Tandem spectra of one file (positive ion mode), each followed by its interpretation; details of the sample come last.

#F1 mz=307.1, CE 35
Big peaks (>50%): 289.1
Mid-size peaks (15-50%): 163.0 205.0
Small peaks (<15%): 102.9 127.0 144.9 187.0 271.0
Tentative composition C12H19O9+. This spectrum alone may not be enough to confirm it. RT = 50.8 min

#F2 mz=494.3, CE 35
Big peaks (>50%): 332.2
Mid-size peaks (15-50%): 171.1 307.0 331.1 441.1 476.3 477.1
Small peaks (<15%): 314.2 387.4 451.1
Tentative composition C22H40NO11+. This spectrum alone may not be enough to confirm it. RT = 50.5 min

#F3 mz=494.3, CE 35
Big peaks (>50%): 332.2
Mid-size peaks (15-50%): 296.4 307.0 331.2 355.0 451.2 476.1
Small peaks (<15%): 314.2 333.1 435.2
Tentative composition C22H40NO11+. This spectrum alone may not be enough to confirm it. RT = 50.5 min

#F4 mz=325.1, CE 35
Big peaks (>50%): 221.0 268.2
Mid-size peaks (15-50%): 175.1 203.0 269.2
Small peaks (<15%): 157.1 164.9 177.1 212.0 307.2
Tentative composition C16H21O7+. This spectrum alone may not be enough to confirm it. RT = 51.5 min

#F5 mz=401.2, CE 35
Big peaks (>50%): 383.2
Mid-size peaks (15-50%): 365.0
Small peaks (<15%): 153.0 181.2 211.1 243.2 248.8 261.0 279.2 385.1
Tentative composition C19H29O9+. This spectrum alone may not be enough to confirm it. RT = 50.6 min

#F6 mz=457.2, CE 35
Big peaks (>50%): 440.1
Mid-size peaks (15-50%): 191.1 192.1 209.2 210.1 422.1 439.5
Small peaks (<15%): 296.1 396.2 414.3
Tentative composition C22H33O10+. This spectrum alone may not be enough to confirm it. RT = 49.8 min

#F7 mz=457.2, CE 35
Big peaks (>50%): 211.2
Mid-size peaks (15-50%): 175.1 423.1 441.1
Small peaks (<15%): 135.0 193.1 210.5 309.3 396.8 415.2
Tentative composition C22H33O10+. This spectrum alone may not be enough to confirm it. RT = 50.2 min

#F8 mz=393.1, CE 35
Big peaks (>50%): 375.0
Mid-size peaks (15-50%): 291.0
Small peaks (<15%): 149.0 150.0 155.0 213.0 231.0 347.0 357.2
Tentative composition C15H21O12+. This spectrum alone may not be enough to confirm it. RT = 51.5 min

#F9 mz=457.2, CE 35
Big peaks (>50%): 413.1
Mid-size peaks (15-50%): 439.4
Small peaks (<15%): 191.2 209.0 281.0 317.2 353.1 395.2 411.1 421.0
Tentative composition C22H33O10+. This spectrum alone may not be enough to confirm it. RT = 50.1 min

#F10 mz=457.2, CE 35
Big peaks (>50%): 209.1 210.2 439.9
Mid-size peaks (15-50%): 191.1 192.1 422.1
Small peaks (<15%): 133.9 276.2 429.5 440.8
Tentative composition C22H33O10+. This spectrum alone may not be enough to confirm it. RT = 49.7 min

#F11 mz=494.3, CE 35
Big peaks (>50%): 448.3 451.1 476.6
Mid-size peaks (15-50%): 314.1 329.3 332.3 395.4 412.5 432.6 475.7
Tentative composition C22H40NO11+. This spectrum alone may not be enough to confirm it. RT = 50.2 min

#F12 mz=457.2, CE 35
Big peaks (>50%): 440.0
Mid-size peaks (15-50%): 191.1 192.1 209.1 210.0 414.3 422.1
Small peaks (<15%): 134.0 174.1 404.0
Tentative composition C22H33O10+. This spectrum alone may not be enough to confirm it. RT = 49.8 min

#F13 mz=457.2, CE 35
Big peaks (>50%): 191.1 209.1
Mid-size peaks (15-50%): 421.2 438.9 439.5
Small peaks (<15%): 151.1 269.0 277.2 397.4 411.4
Tentative composition C22H33O10+. This spectrum alone may not be enough to confirm it. RT = 49.7 min

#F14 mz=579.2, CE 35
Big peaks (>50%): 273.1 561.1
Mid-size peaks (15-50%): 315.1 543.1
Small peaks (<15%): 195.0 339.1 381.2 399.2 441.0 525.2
Tentative composition C27H31O14+. This spectrum alone may not be enough to confirm it. RT = 50.5 min.
Chance of each structure for C27H30O14 [M+H]+: CC(O)(CC(=O)O)CC(=O)OCC1OC(Oc2cc(O)c3c(c2)OC(c2ccc(O)cc2)CC3=O)C(O)C(O)C1O (in silico): 0.12 | not listed: 0.88

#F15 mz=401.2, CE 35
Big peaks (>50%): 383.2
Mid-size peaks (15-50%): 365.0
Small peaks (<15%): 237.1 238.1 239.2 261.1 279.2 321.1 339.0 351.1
Tentative composition C19H29O9+. This spectrum alone may not be enough to confirm it. RT = 49.9 min

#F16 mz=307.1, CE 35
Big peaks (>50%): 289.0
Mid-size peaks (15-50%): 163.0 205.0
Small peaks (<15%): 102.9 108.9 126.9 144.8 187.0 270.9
Tentative composition C12H19O9+. This spectrum alone may not be enough to confirm it. RT = 50.8 min

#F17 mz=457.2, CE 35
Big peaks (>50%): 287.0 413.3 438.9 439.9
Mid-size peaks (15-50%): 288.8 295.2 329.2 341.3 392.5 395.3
Tentative composition C22H33O10+. This spectrum alone may not be enough to confirm it. RT = 51.3 min

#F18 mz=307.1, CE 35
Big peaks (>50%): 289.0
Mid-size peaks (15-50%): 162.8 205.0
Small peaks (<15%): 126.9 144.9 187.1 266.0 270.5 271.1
Tentative composition C12H19O9+. This spectrum alone may not be enough to confirm it. RT = 50.4 min

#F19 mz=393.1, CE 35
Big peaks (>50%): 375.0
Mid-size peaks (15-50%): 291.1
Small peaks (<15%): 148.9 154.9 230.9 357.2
Tentative composition C15H21O12+. This spectrum alone may not be enough to confirm it. RT = 51.4 min

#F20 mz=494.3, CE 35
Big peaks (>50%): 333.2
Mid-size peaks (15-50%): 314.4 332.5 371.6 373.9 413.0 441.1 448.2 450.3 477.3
Tentative composition C22H40NO11+. This spectrum alone may not be enough to confirm it. RT = 51.0 min

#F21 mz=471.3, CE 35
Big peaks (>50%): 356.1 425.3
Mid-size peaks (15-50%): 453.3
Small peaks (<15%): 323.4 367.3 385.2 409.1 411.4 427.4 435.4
Tentative composition C22H39N4O7+. This spectrum alone may not be enough to confirm it. RT = 49.7 min

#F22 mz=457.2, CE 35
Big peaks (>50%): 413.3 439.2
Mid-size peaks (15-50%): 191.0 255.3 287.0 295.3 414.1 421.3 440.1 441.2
Tentative composition C22H33O10+. This spectrum alone may not be enough to confirm it. RT = 51.4 min

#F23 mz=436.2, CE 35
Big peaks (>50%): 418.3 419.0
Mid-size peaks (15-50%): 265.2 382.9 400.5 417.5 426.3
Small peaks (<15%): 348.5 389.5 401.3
Tentative composition C19H34NO10+. This spectrum alone may not be enough to confirm it. RT = 50.0 min

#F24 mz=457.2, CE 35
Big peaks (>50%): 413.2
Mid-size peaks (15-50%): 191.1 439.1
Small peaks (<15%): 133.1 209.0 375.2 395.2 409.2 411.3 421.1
Tentative composition C22H33O10+. This spectrum alone may not be enough to confirm it. RT = 50.1 min

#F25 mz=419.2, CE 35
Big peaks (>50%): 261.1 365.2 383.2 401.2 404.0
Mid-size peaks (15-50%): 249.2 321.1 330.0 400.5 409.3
Tentative composition C19H31O10+. This spectrum alone may not be enough to confirm it. RT = 49.9 min

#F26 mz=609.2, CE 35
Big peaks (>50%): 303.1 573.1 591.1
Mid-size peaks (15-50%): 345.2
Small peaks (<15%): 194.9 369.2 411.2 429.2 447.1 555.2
Tentative composition C28H33O15+. This spectrum alone may not be enough to confirm it. RT = 50.8 min

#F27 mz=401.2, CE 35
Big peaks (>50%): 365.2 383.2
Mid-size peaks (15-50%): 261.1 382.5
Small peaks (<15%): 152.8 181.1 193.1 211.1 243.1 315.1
Tentative composition C19H29O9+. This spectrum alone may not be enough to confirm it. RT = 50.6 min

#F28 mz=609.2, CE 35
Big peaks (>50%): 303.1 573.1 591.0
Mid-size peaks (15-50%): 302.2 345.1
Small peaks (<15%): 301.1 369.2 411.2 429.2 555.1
Tentative composition C28H33O15+. This spectrum alone may not be enough to confirm it. RT = 50.7 min

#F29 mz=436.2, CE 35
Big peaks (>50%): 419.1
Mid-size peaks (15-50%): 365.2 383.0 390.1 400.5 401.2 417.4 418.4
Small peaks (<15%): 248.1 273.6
Tentative composition C19H34NO10+. This spectrum alone may not be enough to confirm it. RT = 50.5 min

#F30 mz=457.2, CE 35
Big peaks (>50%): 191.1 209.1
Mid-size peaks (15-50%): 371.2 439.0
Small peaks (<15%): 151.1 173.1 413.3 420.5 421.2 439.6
Tentative composition C22H33O10+. This spectrum alone may not be enough to confirm it. RT = 49.6 min

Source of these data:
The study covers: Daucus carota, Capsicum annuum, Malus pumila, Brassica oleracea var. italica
MS platform: LTQ-FT (Thermo Fisher Scientific)
Run details: tissue: peeled fruit; isolate: KDRI2022_SE62_KP011; organism: Citrus sinensis
Title: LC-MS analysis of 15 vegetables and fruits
